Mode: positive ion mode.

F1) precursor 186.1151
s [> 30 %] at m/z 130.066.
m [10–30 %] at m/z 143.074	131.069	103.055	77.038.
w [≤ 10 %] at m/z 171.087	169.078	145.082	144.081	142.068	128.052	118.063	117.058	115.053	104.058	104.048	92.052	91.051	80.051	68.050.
Small ions: 144.081 C10H10N+, 130.066 C9H8N+. Possible markers: 130.066 (indole methylene). No confident formula. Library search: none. Retention 1.1 min.

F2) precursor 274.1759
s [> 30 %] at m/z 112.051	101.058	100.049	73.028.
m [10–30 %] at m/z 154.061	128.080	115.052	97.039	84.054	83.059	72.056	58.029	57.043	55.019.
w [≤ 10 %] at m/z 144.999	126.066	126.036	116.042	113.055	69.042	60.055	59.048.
Small ions: 100.049 C3H6N3O+, 97.039 C4H5N2O+, 84.054 C3H6N3+, 73.028 C3H5O2+, 59.048 C3H7O+, 58.029 C2H4NO+, 55.019 C3H3O+. Ranked ion formulas (unconfirmed): C12H24N3O4+, score 0.17. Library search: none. Retention 1.2 min.

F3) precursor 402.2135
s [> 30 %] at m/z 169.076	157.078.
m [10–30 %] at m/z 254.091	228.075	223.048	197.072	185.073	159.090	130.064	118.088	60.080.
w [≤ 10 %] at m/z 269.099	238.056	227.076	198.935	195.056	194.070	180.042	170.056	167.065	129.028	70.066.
Small ions: 70.066 C4H8N+, 60.080 C3H10N+. No confident formula. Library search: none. Retention 1.2 min.

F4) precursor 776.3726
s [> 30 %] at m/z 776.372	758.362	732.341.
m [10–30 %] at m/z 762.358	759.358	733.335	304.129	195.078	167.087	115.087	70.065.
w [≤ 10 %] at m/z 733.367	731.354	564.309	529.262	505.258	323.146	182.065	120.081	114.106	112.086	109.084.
Precursor loses H2O to 758.362, HNCO to 733.367, CH3NO to 731.354. Small ions: 120.081 C8H10N+, 115.087 C5H11N2O+, 70.065 C4H8N+. Possible markers: 120.081 (phenylalanine immonium), 70.065 (proline immonium). No confident formula. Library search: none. Retention 1.2 min.

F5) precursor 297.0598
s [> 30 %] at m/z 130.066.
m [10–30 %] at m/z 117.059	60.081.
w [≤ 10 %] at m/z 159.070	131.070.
Small ions: 60.081 C3H10N+. Ranked ion formulas (unconfirmed): C10H13F3N2O3P+, score 0.26. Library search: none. Retention 1.3 min.

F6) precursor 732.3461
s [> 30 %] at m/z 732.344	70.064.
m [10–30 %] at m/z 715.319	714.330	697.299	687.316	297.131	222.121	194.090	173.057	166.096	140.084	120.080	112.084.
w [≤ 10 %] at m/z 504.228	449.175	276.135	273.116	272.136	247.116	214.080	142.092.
Tentatively cyclotheonamide A, N=C(N)NCCCC1NC(=O)C2CCCN2C(=O)C(NC=O)CNC(=O)C=CC(Cc2ccc(O)cc2)NC(=O)C(Cc2ccccc2)NC(=O)C1=O or a related isomer (C36H45N9O8, [M+H]+). Retention 1.3 min.
Chance of each structure for C36H45N9O8 [M+H]+: cyclotheonamide A, N=C(N)NCCCC1NC(=O)C2CCCN2C(=O)C(NC=O)CNC(=O)C=CC(Cc2ccc(O)cc2)NC(=O)C(Cc2ccccc2)NC(=O)C1=O, p=0.70; not listed, p=0.30
Peak formulas, by exact mass: 70.064 C4H8N+; 120.080 C8H10N+; 714.330 C36H44N9O7+; 715.319 C36H43N8O8+; 732.344 C36H46N9O8+ precursor

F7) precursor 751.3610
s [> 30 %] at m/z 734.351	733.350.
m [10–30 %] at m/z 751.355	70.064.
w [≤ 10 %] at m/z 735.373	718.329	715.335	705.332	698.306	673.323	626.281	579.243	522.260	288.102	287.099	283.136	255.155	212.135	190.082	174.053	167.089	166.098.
Precursor loses H2O to 733.350. Small ions: 70.064 C4H8N+. Possible markers: 70.064 (proline immonium). Ranked ion formulas (unconfirmed): C42H50F3N2O7+, score 0.29. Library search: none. Retention 1.3 min.

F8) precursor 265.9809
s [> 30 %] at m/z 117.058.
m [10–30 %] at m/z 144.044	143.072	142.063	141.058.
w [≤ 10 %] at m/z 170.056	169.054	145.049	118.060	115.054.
Ranked ion formulas (unconfirmed): C11H9BrNO2+, score 0.12; C9H10Cl2NO2S+, score 0.12. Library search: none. Retention 1.3 min.

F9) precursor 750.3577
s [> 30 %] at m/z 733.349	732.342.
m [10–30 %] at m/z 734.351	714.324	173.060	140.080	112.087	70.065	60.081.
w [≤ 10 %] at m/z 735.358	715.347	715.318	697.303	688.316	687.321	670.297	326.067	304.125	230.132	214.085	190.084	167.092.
Small ions: 70.065 C4H8N+, 60.081 C3H10N+. Possible markers: 70.065 (proline immonium). No confident formula. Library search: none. Retention 1.4 min.

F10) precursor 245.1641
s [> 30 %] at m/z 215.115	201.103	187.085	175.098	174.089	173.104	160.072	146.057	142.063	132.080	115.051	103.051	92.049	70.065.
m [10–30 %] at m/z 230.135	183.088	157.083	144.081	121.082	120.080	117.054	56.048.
Tentative composition C15H21N2O+. A better scan would help confirm this. Much of the strong signal is not assigned to this ion. Retention 1.4 min.

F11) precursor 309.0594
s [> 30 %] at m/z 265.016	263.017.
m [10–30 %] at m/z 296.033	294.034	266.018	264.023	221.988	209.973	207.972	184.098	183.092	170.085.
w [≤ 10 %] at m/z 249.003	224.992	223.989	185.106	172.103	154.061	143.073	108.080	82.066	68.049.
Precursor loses C2H6O to 263.017. Small ions: 82.066 C5H8N+. No confident formula. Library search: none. Retention 1.4 min.

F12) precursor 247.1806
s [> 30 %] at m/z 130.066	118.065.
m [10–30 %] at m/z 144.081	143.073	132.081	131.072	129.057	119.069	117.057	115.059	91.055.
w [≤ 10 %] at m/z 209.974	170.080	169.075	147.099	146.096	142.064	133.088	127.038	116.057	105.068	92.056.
C15H23N2O+; most likely C15H22N2O as [M+H]+. No structure assigned. Retention 1.5 min.
Peak formulas, by exact mass: 91.055 C7H7+; 105.068 C8H9+; 118.065 C8H8N+; 130.066 C9H8N+; 132.081 C9H10N+; 144.081 C10H10N+; 146.096 C10H12N+

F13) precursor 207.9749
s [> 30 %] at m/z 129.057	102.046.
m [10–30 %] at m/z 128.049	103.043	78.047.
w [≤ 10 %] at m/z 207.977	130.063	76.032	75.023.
C9H7BrN+; most likely C9H6BrN as [M+H]+. No structure assigned. Retention 1.5 min.
Chance of each structure for C9H6BrN [M+H]+: 6-bromoquinoline, Brc1ccc2ncccc2c1, p=0.18; 7-bromoquinoline, Brc1ccc2cccnc2c1, p=0.07; 5-bromo-2-ethenylbenzonitrile, C=Cc1ccc(Br)cc1C#N, p=0.03; not listed, p=0.72
Peak formulas, by exact mass: 128.049 C9H6N+; 207.977 C9H7BrN+ precursor

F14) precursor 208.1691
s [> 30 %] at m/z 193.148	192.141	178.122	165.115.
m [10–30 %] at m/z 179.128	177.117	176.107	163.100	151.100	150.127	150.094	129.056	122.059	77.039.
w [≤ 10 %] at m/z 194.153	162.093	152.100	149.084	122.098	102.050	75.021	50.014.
C13H22NO+; most likely C13H21NO as [M+H]+. No structure assigned. Retention 1.6 min.
Peak formulas, by exact mass: 77.039 C6H5+; 122.059 C7H8NO+; 122.098 C8H12N+; 150.127 C10H16N+; 178.122 C11H16NO+

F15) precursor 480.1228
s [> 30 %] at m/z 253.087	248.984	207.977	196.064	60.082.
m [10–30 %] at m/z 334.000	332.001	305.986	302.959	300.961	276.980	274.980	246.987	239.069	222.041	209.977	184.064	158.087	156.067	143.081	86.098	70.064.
Small ions: 70.064 C4H8N+, 60.082 C3H10N+. Possible markers: 70.064 (proline immonium). No confident formula. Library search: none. Retention 1.7 min.

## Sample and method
Source given for the study: Marine sponges, algae and tunicates
Study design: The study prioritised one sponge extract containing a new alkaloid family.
Sample: method: UPLC-QTOF MS/MS, Agilent 6545; extract: n-BuOH partition of EtOH extract; material: marine sponge n-BuOH extract
Data set: Marine Specimens Lab
MassIVE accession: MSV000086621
